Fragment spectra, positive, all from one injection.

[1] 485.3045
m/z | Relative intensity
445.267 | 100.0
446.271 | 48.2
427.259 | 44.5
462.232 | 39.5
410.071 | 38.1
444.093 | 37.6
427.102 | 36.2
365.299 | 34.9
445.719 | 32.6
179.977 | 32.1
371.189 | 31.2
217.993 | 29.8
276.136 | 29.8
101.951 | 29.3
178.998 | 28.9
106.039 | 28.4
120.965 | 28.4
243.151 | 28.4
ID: Best ion formula, uncertain: C24H47NaO6P+. This ion alone may not settle the call. Much of the strong signal is not assigned to this ion. Observed at 572 s.

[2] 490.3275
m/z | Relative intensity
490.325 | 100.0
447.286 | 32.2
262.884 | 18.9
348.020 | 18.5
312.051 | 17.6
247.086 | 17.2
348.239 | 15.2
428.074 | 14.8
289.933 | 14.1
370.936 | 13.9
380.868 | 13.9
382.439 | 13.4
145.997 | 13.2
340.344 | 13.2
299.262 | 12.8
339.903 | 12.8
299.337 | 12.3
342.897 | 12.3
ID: The ion is C23H50NNaO6P+. A better scan would help confirm this. Observed at 615 s.

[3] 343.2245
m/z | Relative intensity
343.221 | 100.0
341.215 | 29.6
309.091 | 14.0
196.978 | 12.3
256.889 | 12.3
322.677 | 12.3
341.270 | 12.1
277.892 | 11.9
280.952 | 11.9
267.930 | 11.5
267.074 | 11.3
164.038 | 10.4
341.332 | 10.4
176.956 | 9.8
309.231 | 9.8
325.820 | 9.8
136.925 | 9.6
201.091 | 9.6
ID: Best ion formula, uncertain: C20H32NaO3+. This ion alone may not settle the call. Much of the strong signal is not assigned to this ion. Observed at 623 s.

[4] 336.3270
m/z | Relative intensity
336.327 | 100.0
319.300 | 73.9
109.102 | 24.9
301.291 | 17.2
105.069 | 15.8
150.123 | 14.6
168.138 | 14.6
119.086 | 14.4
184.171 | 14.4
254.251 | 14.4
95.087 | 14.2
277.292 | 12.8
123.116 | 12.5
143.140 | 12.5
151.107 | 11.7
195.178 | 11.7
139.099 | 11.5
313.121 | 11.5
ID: Best ion formula, uncertain: C22H42NO+. Observed at 649 s.
Peak assignments: 105.069 C8H9+ | 109.102 C8H13+ | 119.086 C9H11+ | 123.116 C9H15+ | 168.138 C10H18NO+ (loss of C12H24) | 184.171 C11H22NO+ (loss of C11H20) | 277.292 C20H37+ (loss of C2H5NO) | 301.291 C22H37+ (loss of H2O + NH3) | 319.300 C22H39O+ (loss of NH3) | 336.327 C22H42NO+ (precursor)

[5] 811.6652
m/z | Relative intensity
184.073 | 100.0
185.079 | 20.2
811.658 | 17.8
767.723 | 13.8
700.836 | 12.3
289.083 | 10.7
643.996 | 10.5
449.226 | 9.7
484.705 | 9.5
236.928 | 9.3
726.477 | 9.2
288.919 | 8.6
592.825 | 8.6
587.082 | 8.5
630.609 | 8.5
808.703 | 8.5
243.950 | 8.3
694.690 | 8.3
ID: A weak lead: SM 42:3;O2, C47H91N2O6P, [M+H]+. Observed at 708 s.

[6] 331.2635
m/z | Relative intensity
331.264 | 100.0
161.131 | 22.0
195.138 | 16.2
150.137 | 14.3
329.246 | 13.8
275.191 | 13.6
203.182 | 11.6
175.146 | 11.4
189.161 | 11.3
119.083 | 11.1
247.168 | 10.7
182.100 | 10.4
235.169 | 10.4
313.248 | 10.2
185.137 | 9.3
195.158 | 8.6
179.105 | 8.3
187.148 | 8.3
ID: Best ion formula, uncertain: C22H35O2+. Observed at 718 s.

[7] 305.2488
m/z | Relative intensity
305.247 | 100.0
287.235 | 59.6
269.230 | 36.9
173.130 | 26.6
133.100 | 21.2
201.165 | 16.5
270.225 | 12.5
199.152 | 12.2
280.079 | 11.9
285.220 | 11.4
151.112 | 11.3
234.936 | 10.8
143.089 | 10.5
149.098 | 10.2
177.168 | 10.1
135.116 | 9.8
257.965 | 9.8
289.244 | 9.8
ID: The ion is C20H33O2+. Observed at 641 s.

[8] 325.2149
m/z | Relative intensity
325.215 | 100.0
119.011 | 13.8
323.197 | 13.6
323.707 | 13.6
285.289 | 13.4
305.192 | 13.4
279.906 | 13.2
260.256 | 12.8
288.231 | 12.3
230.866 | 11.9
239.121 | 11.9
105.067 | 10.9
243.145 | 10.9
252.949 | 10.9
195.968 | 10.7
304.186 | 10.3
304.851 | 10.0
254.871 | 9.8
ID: Best ion formula, uncertain: C20H30NaO2+. This ion alone may not settle the call. Observed at 594 s.

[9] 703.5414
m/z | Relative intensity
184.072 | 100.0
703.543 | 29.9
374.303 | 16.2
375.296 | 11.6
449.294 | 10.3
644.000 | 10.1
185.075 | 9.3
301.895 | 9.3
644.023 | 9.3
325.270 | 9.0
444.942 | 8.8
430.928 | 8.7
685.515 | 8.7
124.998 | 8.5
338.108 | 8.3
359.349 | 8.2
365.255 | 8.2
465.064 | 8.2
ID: Best ion formula, uncertain: C38H76N2O7P+. Observed at 673 s.
Peak assignments: 184.072 C5H15NO4P+ | 325.270 C20H37O3+ | 359.349 C22H47O3+ | 374.303 C24H40NO2+ | 703.543 C38H76N2O7P+ (precursor)

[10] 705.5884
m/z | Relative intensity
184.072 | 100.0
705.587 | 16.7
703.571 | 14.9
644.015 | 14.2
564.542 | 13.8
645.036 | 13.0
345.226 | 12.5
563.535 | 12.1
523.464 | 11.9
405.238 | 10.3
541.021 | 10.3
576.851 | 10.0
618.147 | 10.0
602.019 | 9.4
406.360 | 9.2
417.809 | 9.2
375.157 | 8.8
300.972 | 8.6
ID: A weak lead: SM 34:0;O2, C39H81N2O6P, [M+H]+. Observed at 662 s.
Peak assignments: 184.072 C5H15NO4P+ | 523.464 C28H64N2O4P+ (loss of C11H18O2) | 705.587 C39H82N2O6P+ (precursor)

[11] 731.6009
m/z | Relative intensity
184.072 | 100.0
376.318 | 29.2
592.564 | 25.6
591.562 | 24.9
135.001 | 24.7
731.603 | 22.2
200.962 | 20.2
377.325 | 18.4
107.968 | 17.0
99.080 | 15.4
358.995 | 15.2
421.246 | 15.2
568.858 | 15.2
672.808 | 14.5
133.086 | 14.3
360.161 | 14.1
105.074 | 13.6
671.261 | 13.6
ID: Best ion formula, uncertain: C41H84N2O6P+. A better scan would help confirm this. Observed at 716 s.

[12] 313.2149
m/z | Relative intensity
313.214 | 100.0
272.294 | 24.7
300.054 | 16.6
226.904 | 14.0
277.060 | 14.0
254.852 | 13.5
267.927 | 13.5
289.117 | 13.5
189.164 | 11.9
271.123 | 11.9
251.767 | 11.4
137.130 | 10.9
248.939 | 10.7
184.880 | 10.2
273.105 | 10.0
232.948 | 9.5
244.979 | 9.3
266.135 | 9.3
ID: Best ion formula, uncertain: C19H30NaO2+. This ion alone may not settle the call. Much of the strong signal is not assigned to this ion. Observed at 592 s.

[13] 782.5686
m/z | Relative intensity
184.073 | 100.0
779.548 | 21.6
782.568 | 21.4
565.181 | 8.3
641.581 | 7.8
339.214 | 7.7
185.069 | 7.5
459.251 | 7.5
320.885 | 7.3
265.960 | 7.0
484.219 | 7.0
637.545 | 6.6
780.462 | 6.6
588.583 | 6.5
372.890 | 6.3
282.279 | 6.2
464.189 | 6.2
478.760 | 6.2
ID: Probably PC 36:4, C44H80NO8P, as [M+H]+. Observed at 720 s.
Peak assignments: 282.279 C18H36NO+ | 339.214 C19H31O5+ | 459.251 C23H40O7P+ | 782.568 C44H81NO8P+ (precursor)

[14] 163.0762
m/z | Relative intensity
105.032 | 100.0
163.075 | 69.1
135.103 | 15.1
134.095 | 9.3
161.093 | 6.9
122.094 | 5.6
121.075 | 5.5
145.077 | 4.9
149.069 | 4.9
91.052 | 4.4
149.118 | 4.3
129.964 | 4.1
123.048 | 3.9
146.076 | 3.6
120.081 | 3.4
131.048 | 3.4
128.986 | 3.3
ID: Likely formula C10H10O2 ([M+H]+, ion C10H11O2+). Observed at 574 s.
Structure candidates for C10H10O2 [M+H]+, most likely first: 5-ethoxy-2-benzofuran, CCOc1ccc2cocc2c1 0.17 | Benzoylacetone, CC(=O)CC(=O)c1ccccc1 0.16 | Allyl benzoate, C=CCOC(=O)c1ccccc1 0.14 | other 0.53
Peak assignments: 105.032 C7H5O+ (loss of C3H6O) | 163.075 C10H11O2+ (precursor)

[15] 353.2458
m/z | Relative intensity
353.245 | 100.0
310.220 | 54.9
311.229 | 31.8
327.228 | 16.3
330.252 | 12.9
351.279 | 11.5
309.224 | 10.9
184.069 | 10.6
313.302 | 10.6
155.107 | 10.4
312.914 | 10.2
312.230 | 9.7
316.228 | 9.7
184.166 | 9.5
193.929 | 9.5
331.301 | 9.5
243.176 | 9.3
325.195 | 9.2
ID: Best ion formula, uncertain: C22H34NaO2+. This ion alone may not settle the call. Observed at 718 s.

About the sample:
Organism: Streptococcus vestibularis
Mass spectrometer: maXis
Material: biofilm extract
Title: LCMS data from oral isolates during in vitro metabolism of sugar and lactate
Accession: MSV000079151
